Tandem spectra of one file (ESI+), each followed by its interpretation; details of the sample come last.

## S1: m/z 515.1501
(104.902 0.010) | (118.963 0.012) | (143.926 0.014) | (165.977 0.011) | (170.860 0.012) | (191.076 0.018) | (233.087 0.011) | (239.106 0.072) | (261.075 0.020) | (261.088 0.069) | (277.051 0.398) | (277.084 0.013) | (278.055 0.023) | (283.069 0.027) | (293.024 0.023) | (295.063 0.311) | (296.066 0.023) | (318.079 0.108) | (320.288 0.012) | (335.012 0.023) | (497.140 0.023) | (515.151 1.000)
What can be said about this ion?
Formula candidates: C22H31N2O8S2+ (92% of fragment height). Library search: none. It comes off at 1.1 min.

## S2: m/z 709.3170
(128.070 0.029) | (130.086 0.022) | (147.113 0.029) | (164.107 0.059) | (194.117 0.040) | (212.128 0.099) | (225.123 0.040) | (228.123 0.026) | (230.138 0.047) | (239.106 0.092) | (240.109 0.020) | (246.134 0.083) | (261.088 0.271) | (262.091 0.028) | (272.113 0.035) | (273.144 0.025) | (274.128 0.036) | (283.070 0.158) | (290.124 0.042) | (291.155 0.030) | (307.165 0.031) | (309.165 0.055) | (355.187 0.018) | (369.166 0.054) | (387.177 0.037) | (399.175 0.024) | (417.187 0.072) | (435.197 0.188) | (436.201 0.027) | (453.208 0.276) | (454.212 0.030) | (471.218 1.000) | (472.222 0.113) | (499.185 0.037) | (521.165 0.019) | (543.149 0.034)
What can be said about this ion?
Small ions: 164.107 C10H14NO+. Formula candidates: C34H49N2O14+ (100% of fragment height). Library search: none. It comes off at 0.9 min.

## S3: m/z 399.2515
(101.060 0.038) | (101.096 0.121) [C6H13O+] | (107.085 0.041) [C8H11+] | (109.065 0.063) [C7H9O+] | (109.101 0.086) [C8H13+] | (111.044 0.040) | (113.060 0.040) [C6H9O2+] | (115.075 0.030) | (119.086 0.039) | (121.101 0.050) [C9H13+] | (123.041 0.046) | (123.080 0.134) [C8H11O+] | (123.117 0.045) [C9H15+] | (125.000 0.033) | (133.101 0.026) | (135.117 0.028) | (137.096 0.032) | (142.123 0.063) | (143.010 0.165) [C2H8O5P+] | (193.083 0.043) | (199.073 1.000) [C6H16O5P+] | (200.076 0.066) | (209.078 0.040) | (238.149 0.026) | (267.120 0.028) | (296.294 0.047) | (299.161 0.414) [C12H28O6P+] | (300.165 0.042) | (312.911 0.037) | (312.925 0.058) | (312.940 0.079) | (312.959 0.056) | (312.979 0.075) | (313.001 0.084) | (313.028 0.075) | (399.250 0.073) [C18H40O7P+ (precursor)]
What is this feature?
Likely Tri(butoxyethyl)phosphate, CCCCOCCOP(=O)(OCCOCCCC)OCCOCCCC (C18H39O7P, [M+H]+). Estimated probability 0.88. It comes off at 7.5 min.
Structure candidates for C18H39O7P [M+H]+, most likely first: 88% Tri(butoxyethyl)phosphate, CCCCOCCOP(=O)(OCCOCCCC)OCCOCCCC; 12% something else

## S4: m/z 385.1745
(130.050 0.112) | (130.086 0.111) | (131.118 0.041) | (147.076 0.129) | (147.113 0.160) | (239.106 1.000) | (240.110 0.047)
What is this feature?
Small ions: 147.113 C6H15N2O2+, 147.076 C5H11N2O3+, 130.086 C6H12NO2+, 130.050 C5H8NO3+. Formula candidates: C21H25N2O5+ (100% of fragment height). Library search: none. It comes off at 1.0 min.

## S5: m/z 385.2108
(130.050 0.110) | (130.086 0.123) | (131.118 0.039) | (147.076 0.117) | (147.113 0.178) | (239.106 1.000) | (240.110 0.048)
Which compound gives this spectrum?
Small ions: 147.113 C6H15N2O2+, 147.076 C5H11N2O3+, 130.086 C6H12NO2+, 130.050 C5H8NO3+. Formula candidates: C22H29N2O4+ (100% of fragment height). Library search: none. It comes off at 0.8 min.

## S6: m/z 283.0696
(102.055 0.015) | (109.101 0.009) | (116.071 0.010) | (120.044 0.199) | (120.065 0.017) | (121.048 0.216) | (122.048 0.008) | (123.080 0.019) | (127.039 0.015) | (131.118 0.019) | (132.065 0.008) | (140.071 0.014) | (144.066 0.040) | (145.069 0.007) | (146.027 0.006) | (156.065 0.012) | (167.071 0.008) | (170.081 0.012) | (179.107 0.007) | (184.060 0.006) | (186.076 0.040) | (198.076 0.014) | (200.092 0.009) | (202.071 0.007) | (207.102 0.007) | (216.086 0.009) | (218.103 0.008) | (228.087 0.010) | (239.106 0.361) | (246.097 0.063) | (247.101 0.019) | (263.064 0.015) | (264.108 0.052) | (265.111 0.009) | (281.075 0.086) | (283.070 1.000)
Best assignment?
Small ions: 144.066 C6H10NO3+, 131.118 C6H15N2O+. Formula: undetermined. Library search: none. It comes off at 1.6 min.

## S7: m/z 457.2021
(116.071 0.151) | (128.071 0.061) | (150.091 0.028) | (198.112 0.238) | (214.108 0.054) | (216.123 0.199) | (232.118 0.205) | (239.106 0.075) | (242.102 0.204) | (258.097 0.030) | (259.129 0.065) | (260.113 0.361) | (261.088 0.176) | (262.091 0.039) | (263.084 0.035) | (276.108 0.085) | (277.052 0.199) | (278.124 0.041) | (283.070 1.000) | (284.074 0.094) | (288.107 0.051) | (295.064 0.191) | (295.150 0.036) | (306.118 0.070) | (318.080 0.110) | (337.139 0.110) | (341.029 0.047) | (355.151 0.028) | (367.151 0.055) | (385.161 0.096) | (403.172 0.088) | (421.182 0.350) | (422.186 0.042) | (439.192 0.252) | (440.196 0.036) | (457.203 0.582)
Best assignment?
Neutral losses: H2O to 439.192, 2 H2O to 421.182. Small ions: 128.071 C6H10NO2+, 116.071 C5H10NO2+. Formula: undetermined. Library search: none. It comes off at 0.7 min.

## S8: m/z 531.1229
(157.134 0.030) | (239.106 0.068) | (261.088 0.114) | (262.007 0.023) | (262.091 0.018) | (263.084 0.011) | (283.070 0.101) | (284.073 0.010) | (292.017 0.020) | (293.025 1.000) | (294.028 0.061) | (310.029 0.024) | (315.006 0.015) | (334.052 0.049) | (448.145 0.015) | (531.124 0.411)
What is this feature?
Formula candidates: C16H29N4O12P2+ (100% of fragment height). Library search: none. It comes off at 1.0 min.

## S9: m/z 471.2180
(111.044 0.070) [C6H7O2+] | (128.071 0.130) [C6H10NO2+] | (130.086 0.158) [C6H12NO2+] | (156.102 0.061) [C8H14NO2+] | (164.107 0.231) [C10H14NO+] | (176.107 0.045) [C11H14NO+] | (194.117 0.133) [C11H16NO2+] | (200.128 0.052) [C10H18NO3+] | (210.112 0.054) [C11H16NO3+] | (212.128 0.383) [C11H18NO3+] | (225.123 0.207) [C11H17N2O3+] | (228.123 0.136) [C11H18NO4+] | (230.139 0.235) [C11H20NO4+] | (246.134 0.302) [C11H20NO5+] | (256.118 0.077) [C12H18NO5+] | (259.144 0.053) [C15H19N2O2+] | (261.088 0.081) | (272.113 0.115) | (273.144 0.081) [C12H21N2O5+] | (274.128 0.118) [C12H20NO6+] | (283.070 0.044) | (290.123 0.155) [C12H20NO7+] | (291.155 0.082) [C12H23N2O6+] | (307.165 0.070) [C16H23N2O4+] | (309.165 0.107) [C12H25N2O7+] | (337.176 0.053) [C17H25N2O5+] | (357.165 0.051) [C16H25N2O7+] | (369.166 0.154) [C17H25N2O7+] | (387.176 0.112) [C17H27N2O8+] | (399.176 0.063) [C18H27N2O8+] | (417.187 0.216) [C18H29N2O9+] | (435.197 0.643) [C18H31N2O10+] | (436.201 0.090) | (453.208 0.616) [C18H33N2O11+] | (454.211 0.080) | (471.218 1.000) [C18H35N2O12+ (precursor)]
Best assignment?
[M+H]+ of C18H34N2O12; a weak lead is O=C(O)C(CCCCNCC(=O)C(O)C(O)C(O)CO)NCC(=O)C(O)C(O)C(O)CO or something close to it. Estimated probability 0.51. It comes off at 0.7 min.
Structure candidates for C18H34N2O12 [M+H]+, most likely first: 33% O=C(O)C(CCCCNCC(=O)C(O)C(O)C(O)CO)NCC(=O)C(O)C(O)C(O)CO; 10% NC(CCCCNCC(=O)C(O)C(OC1OC(CO)C(O)C(O)C1O)C(O)CO)C(=O)O; 3% NC(CCCCNCC1(O)OCC(O)C(OC2OC(CO)C(O)C(O)C2O)C1O)C(=O)O; 54% something else

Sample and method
Organism or sample type: Mus musculus
Mass spectrometer: Q Exactive
Study design: Primary mouse neuronal cultures were fractionated by C18 reversed-phase chromatography and the collected fractions analysed by untargeted LC-MS/MS.
Sample metadata: material: primary neuronal culture; extract: methanol-water (1:1), C18 fractions; method: Q Exactive, C18 reverse phase, ESI positive, data-dependent MS/MS
Dataset: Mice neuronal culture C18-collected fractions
